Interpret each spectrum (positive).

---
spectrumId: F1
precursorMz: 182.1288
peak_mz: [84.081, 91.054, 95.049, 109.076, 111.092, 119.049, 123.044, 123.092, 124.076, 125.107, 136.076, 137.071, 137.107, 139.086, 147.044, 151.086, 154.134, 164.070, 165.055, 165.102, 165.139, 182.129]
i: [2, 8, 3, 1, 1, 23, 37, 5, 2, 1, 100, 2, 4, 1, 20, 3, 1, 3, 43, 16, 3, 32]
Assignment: Neutral losses: NH3 to 165.102. Composition C9H16N3O+; not identified further. Observed at 0.4 min.

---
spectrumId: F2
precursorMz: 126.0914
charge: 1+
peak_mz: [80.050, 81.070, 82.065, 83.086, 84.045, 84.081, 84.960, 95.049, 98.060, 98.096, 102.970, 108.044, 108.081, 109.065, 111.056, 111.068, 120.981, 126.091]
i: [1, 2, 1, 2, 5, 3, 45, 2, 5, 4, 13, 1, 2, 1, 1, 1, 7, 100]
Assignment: Neutral losses: C2H4 to 98.060, C3H6 to 84.045. Main product ions: 98.096 C6H12N+, 98.060 C5H8NO+, 95.049 C6H7O+, 84.081 C5H10N+, 84.045 C4H6NO+, 81.070 C6H9+. Composition C7H12NO+; not identified further. Observed at 1.5 min.

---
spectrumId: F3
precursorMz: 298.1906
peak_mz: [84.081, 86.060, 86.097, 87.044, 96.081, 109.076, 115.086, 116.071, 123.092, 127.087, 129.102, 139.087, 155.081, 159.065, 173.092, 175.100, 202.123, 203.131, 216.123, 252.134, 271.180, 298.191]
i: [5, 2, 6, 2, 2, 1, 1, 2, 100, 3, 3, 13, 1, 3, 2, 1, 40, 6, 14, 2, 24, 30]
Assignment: Neutral losses: HCN to 271.180. Tentative composition C18H24N3O+. (p = 0.85). Observed at 1.9 min.

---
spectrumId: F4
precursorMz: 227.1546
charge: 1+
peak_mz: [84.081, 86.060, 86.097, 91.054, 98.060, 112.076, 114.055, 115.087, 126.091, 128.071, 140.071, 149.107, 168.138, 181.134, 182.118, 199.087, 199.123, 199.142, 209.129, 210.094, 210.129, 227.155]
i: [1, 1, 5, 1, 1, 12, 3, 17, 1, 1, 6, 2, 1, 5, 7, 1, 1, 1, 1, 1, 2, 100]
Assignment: Neutral losses: NH3 to 210.129, C6H6 to 149.107. Low-mass fragments fit 149.107 C9H13N2+, 91.054 C7H7+. Observed at 2.4 min.

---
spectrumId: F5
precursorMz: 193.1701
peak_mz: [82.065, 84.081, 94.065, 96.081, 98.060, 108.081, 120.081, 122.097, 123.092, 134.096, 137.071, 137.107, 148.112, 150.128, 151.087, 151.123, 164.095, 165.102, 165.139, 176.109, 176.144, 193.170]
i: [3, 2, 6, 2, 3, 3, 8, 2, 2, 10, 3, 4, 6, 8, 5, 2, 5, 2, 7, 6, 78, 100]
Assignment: Neutral losses: NH3 to 176.144, C3H9N to 134.096. Main product ions: 176.144 C12H18N+, 165.139 C10H17N2+, 150.128 C10H16N+, 134.096 C9H12N+, 120.081 C8H10N+, 94.065 C6H8N+. C12H21N2+; most likely C12H20N2 as [M+H]+. No structure assigned. (p = 0.87). Observed at 2.6 min.

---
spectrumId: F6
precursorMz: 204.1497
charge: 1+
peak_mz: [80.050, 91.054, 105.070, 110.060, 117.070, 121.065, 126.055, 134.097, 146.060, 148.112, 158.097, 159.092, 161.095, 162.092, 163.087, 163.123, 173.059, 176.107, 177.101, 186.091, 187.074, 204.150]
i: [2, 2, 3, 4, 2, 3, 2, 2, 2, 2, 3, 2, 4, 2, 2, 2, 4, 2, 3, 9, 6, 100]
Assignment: Neutral losses: C2H7N to 159.092. Low-mass fragments fit 163.123 C10H15N2+, 158.097 C11H12N+, 148.112 C10H14N+, 134.097 C9H12N+, 117.070 C9H9+, 105.070 C8H9+, 91.054 C7H7+, 80.050 C5H6N+. Often a marker: 91.054 (benzyl or tropylium); isomers are possible. Observed at 2.6 min.

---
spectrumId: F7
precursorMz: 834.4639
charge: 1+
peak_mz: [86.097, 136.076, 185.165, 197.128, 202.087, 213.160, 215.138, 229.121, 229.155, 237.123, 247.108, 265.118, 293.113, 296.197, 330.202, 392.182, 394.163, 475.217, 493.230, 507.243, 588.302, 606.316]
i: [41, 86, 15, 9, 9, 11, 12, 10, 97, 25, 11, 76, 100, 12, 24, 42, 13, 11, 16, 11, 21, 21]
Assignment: Low-mass fragments fit 136.076 C8H10NO+, 86.097 C5H12N+. Often a marker: 136.076 (tyrosine immonium), 86.097 (leucine or isoleucine immonium); isomers are possible. Observed at 2.7 min.

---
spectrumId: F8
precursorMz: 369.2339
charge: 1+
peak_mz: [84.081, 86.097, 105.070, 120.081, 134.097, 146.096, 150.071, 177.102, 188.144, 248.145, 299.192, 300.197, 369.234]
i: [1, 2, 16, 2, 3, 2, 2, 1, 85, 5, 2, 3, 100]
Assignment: Fragment formulas: 248.145 C15H19FNO+, 188.144 C13H18N+, 105.070 C8H9+. [M+H]+ of C23H29FN2O; a weak lead is CCCC(=O)N(c1ccc(F)cc1)C1CCN(CCc2ccccc2)CC1 or something close to it. (p = 0.50). Observed at 3.3 min.

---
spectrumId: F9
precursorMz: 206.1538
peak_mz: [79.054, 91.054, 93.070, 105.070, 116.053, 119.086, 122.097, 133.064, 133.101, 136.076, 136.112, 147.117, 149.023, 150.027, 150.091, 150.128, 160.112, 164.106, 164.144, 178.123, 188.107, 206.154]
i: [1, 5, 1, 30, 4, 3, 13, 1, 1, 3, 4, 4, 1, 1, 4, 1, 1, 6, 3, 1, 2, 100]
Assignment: Neutral losses: C3H6 to 164.106, C4H8 to 150.091. Tentative composition C13H20NO+. This spectrum alone may not be enough to confirm it. (p = 0.80). Observed at 3.6 min.
Possible structures for C13H19NO [M+H]+ (probability): N-(2-phenylethyl)pentanamide, CCCCC(=O)NCCc1ccccc1 0.14; 3-methyl-n-(2-phenylethyl)butanamide, CC(C)CC(=O)NCCc1ccccc1 0.13; something else 0.73

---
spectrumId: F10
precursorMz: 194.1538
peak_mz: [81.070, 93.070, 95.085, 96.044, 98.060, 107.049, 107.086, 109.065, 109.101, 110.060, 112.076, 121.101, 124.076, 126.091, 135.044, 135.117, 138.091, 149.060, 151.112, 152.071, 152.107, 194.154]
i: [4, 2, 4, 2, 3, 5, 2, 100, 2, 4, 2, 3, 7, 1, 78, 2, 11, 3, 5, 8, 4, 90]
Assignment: Neutral losses: C4H8 to 138.091. Peaks explained: 151.112 C10H15O+, 138.091 C8H12NO+, 124.076 C7H10NO+, 110.060 C6H8NO+, 109.065 C7H9O+, 107.049 C7H7O+. C12H20NO+; most likely C12H19NO as [M+H]+. No structure assigned. (p = 0.84). Observed at 3.7 min.

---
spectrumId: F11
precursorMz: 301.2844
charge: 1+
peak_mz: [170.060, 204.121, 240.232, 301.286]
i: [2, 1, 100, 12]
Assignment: C17H37N2O2+; most likely C17H36N2O2 as [M+H]+. No structure assigned. (p = 0.82). Observed at 4.0 min.
Possible structures for C17H36N2O2 [M+H]+ (probability): lauramidopropyl dimethylamine oxide, CCCCCCCCCCCC(=O)NCCC[N+](C)(C)[O-] 0.47; N-[2-(2-hydroxyethylamino)ethyl]tridecanamide, CCCCCCCCCCCCC(=O)NCCNCCO 0.08; N-[3-(2-hydroxyethylamino)propyl]dodecanamide, CCCCCCCCCCCC(=O)NCCCNCCO 0.06; something else 0.39

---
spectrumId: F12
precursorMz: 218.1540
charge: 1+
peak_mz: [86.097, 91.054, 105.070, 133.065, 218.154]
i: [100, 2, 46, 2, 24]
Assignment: Peaks explained: 105.070 C8H9+, 86.097 C5H12N+. C14H20NO+; most likely C14H19NO as [M+H]+. No structure assigned. (p = 0.78). Observed at 4.2 min.

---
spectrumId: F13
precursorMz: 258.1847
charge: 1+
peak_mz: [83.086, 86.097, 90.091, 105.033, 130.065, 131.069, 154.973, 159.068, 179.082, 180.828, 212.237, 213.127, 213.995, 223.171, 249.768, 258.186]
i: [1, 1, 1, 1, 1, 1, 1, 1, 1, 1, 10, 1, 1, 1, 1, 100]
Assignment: Low-mass fragments fit 130.065 C9H8N+, 90.091 C4H12NO+, 86.097 C5H12N+, 83.086 C6H11+. Observed at 4.2 min.

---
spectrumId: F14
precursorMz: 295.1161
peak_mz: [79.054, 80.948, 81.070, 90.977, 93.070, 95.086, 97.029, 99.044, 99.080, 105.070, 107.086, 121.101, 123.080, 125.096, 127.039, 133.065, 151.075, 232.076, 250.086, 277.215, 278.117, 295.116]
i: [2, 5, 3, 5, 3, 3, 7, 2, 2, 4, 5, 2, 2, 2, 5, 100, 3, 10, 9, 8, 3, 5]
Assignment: Neutral losses: C6H10O5 to 133.065. Tentative composition C15H19O6+. This scan alone may not settle the call. (p = 0.88). Observed at 4.5 min.

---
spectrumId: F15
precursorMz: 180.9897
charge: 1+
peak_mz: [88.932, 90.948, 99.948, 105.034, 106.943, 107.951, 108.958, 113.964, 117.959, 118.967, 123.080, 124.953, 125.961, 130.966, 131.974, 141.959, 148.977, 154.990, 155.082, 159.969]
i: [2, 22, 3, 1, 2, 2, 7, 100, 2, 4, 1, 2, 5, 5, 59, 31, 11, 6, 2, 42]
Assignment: Reads as inorganic or metal-containing ion. (p = 0.80). Observed at 5.0 min.

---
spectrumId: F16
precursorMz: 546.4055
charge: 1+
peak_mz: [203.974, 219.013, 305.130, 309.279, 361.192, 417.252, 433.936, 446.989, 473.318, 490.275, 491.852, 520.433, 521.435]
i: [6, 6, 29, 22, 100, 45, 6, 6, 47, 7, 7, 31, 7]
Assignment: Formula candidates: C35H52N3O2+ 0.10. Observed at 7.3 min.

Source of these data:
Sample origin: Homo sapiens
Acquired on: Q Exactive
Extract: methanol-water (1:1)
Material: tooth powder
Method: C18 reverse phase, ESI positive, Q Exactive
Clinical group: no disease reported
Title: phase2 1000 teeth
MassIVE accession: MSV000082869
